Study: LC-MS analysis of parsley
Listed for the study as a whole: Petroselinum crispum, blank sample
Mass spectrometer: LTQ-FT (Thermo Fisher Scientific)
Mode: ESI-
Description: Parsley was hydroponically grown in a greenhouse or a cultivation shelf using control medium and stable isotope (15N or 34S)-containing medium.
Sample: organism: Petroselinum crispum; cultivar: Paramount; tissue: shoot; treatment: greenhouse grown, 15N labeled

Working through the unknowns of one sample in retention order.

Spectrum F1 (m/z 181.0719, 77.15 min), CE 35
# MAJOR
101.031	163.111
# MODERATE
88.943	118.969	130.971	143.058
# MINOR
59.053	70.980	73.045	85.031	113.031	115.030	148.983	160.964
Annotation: Tentative composition C6H13O6-. Some main peaks are unassigned, so the spectrum may be mixed.

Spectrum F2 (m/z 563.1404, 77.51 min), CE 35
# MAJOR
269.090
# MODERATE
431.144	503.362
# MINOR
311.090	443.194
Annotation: The ion is C26H27O14-. A better scan would help confirm this.

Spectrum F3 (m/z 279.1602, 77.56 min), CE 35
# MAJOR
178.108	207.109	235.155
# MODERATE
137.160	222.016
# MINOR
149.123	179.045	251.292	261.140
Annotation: Tentative composition C16H23O4-. A better scan would help confirm this. Some main peaks are unassigned, so the spectrum may be mixed.

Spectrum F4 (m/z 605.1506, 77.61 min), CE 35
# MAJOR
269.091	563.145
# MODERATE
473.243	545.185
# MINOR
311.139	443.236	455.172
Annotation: The ion is C28H29O15-. A better scan would help confirm this. Some main peaks are unassigned, so the spectrum may be mixed.

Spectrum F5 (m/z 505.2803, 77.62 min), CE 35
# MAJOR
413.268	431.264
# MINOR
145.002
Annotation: Tentative composition C28H41O8-. A better scan would help confirm this.

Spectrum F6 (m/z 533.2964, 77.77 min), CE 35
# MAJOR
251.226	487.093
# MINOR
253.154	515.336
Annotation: Tentative composition C26H45O11-. Another ion of the same compound would help confirm this. Some main peaks are unassigned, so the spectrum may be mixed.

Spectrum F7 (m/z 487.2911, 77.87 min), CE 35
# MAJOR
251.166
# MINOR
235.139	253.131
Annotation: Tentative composition C25H43O9-.
Peak assignments: 251.166 C15H23O3-

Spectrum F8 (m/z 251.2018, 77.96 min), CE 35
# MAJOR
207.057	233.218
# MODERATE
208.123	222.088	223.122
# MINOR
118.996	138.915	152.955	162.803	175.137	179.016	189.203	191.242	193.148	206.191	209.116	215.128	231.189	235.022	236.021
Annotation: Tentative composition C16H27O2-. May be an in-source fragment. The spectrum may be mixed.

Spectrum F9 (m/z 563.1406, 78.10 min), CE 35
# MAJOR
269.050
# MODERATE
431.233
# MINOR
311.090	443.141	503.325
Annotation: Tentative composition C26H27O14-. A better scan would help confirm this.

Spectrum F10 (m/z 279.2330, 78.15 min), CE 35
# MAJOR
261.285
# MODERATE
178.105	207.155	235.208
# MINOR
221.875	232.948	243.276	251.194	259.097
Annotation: Tentative composition C18H31O2-. Some main peaks are unassigned, so the spectrum may be mixed.

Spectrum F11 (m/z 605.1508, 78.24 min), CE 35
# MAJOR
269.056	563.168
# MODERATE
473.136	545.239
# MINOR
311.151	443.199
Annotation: Tentative composition C28H29O15-. A better scan would help confirm this. Some main peaks are unassigned, so the spectrum may be mixed.

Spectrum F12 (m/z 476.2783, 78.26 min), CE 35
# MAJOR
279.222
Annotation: Tentative composition C23H43NO7P-. A better scan would help confirm this.

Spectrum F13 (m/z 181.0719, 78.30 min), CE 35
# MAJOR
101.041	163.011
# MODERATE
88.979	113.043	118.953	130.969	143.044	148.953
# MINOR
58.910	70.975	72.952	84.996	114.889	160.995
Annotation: Tentative composition C6H13O6-. Some main peaks are unassigned, so the spectrum may be mixed.

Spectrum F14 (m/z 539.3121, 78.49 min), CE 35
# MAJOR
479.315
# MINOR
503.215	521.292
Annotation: Tentative composition C31H43N2O6-. A better scan would help confirm this.

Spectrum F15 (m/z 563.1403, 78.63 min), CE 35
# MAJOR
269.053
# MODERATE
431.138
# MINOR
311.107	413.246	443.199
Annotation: Tentative composition C26H27O14-. A better scan would help confirm this.

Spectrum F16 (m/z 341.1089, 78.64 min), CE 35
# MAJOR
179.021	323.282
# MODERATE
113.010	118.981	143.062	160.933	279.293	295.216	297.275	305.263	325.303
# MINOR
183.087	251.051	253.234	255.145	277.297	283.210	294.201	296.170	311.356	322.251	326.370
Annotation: Tentative composition C12H21O11-. Some main peaks are unassigned, so the spectrum may be mixed.

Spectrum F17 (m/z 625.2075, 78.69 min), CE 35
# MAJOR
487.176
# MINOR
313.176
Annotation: Ranked ion formulas (unconfirmed): C36H33O10- (51% of fragment height). If right, neutral C36H34O10, [M-H]-. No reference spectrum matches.

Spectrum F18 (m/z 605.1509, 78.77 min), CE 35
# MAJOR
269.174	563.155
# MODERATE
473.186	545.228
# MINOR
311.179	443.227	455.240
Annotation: Tentative composition C28H29O15-. A better scan would help confirm this.

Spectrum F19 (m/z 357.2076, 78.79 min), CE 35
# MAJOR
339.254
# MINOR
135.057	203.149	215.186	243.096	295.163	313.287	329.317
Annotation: Tentative composition C22H29O4-. A better scan would help confirm this. Some main peaks are unassigned, so the spectrum may be mixed.

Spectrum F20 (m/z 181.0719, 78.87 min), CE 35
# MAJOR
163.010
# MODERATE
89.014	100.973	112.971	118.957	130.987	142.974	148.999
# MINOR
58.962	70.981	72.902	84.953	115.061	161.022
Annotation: Tentative composition C6H13O6-. A better scan would help confirm this. Some main peaks are unassigned, so the spectrum may be mixed.

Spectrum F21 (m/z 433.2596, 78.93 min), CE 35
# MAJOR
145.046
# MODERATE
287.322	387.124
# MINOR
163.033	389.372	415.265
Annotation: Tentative composition C25H37O6-. A better scan would help confirm this. Some main peaks are unassigned, so the spectrum may be mixed.

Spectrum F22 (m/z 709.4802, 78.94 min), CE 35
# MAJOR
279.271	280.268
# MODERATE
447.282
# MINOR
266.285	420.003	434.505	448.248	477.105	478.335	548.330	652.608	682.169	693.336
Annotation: Tentative composition C40H70O8P-. A better scan would help confirm this.
